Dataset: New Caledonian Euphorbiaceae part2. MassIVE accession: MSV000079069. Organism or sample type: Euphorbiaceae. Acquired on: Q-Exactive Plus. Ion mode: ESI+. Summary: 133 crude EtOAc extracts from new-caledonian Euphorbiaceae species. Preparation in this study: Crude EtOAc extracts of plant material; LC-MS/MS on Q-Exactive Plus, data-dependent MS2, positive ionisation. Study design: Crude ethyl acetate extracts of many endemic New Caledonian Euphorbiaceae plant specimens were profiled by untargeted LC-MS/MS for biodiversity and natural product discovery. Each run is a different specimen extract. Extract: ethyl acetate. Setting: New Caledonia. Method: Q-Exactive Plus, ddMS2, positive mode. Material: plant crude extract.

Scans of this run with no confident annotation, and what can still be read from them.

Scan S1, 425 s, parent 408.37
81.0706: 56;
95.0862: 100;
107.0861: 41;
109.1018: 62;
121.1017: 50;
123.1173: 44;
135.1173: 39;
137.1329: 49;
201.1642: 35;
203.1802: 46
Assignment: Tentative composition C30H47+. What was isolated is the M+1 isotope of that ion.

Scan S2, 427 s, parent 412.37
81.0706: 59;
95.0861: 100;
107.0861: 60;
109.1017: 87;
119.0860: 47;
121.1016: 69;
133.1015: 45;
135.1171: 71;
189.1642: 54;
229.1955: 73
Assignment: Low-mass fragments fit 119.0860 C9H11+, 109.1017 C8H13+, 107.0861 C8H11+, 95.0861 C7H11+, 81.0706 C6H9+. Formula: undetermined. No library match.

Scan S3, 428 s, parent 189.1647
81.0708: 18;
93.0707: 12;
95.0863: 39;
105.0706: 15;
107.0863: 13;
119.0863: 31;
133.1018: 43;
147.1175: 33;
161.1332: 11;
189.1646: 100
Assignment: Possibly a dimer of the ion at 95.0863. Low-mass fragments fit 161.1332 C12H17+, 119.0863 C9H11+, 107.0863 C8H11+, 105.0706 C8H9+, 95.0863 C7H11+, 93.0707 C7H9+, 81.0708 C6H9+. Formula: undetermined. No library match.

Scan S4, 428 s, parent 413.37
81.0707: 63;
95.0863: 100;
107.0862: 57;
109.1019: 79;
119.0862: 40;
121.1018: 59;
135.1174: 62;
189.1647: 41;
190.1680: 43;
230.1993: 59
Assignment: Tentative composition C29H47O+. What was isolated is the M+2 isotope of that ion.

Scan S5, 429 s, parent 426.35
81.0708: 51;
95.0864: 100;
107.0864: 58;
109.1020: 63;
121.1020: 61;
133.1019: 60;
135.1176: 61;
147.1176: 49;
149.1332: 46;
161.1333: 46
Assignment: Low-mass fragments fit 161.1333 C12H17+, 149.1332 C11H17+, 109.1020 C8H13+, 107.0864 C8H11+, 95.0864 C7H11+, 81.0708 C6H9+. Formula: undetermined. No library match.

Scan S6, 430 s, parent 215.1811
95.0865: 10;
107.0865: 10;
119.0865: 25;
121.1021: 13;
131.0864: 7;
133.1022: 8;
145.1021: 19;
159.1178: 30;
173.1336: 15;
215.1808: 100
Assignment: Low-mass fragments fit 173.1336 C13H17+, 131.0864 C10H11+, 119.0865 C9H11+, 107.0865 C8H11+, 95.0865 C7H11+. Formula: undetermined. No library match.

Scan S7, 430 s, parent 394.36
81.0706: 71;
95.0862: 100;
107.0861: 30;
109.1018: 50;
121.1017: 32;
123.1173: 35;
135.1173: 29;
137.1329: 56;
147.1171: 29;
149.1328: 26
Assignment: Low-mass fragments fit 149.1328 C11H17+, 137.1329 C10H17+, 109.1018 C8H13+, 107.0861 C8H11+, 95.0862 C7H11+, 81.0706 C6H9+. Formula: undetermined. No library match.

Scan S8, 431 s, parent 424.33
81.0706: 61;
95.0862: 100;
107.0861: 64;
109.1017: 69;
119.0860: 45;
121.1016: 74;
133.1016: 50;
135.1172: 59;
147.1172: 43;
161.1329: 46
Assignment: Low-mass fragments fit 161.1329 C12H17+, 119.0860 C9H11+, 109.1017 C8H13+, 107.0861 C8H11+, 95.0862 C7H11+, 81.0706 C6H9+. Formula: undetermined. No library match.

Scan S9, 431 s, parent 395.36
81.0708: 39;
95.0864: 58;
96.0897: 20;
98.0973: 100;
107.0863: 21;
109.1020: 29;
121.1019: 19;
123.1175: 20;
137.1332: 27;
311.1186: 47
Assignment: Low-mass fragments fit 137.1332 C10H17+, 109.1020 C8H13+, 107.0863 C8H11+, 98.0973 C6H12N+, 95.0864 C7H11+, 81.0708 C6H9+. Formula: undetermined. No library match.

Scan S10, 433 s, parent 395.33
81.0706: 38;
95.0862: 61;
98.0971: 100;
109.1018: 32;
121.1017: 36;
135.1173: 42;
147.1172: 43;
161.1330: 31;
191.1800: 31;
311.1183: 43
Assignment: Low-mass fragments fit 161.1330 C12H17+, 109.1018 C8H13+, 98.0971 C6H12N+, 95.0862 C7H11+, 81.0706 C6H9+. Formula: undetermined. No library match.

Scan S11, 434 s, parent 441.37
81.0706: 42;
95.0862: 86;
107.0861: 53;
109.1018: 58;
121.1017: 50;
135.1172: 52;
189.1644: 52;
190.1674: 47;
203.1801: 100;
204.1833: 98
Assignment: Low-mass fragments fit 109.1018 C8H13+, 107.0861 C8H11+, 95.0862 C7H11+, 81.0706 C6H9+. Formula: undetermined. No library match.

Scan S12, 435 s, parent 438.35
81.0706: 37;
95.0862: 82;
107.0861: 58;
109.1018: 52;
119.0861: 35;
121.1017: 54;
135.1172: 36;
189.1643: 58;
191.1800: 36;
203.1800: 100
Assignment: Low-mass fragments fit 119.0861 C9H11+, 109.1018 C8H13+, 107.0861 C8H11+, 95.0862 C7H11+, 81.0706 C6H9+. Formula: undetermined. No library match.

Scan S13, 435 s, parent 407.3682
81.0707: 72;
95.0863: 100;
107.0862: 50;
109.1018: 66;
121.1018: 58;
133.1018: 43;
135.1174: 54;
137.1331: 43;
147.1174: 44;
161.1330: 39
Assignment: Low-mass fragments fit 161.1330 C12H17+, 137.1331 C10H17+, 109.1018 C8H13+, 107.0862 C8H11+, 95.0863 C7H11+, 81.0707 C6H9+. Formula: undetermined. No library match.

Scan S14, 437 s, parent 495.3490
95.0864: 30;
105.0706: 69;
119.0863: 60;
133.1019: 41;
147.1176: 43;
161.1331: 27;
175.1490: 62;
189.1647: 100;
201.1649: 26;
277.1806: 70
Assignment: Low-mass fragments fit 161.1331 C12H17+, 119.0863 C9H11+, 105.0706 C8H9+, 95.0864 C7H11+. Formula: undetermined. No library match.

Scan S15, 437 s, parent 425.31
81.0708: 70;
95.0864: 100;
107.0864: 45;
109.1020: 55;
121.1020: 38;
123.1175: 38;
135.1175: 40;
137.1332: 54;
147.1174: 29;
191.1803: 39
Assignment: Low-mass fragments fit 137.1332 C10H17+, 109.1020 C8H13+, 107.0864 C8H11+, 95.0864 C7H11+, 81.0708 C6H9+. Formula: undetermined. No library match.
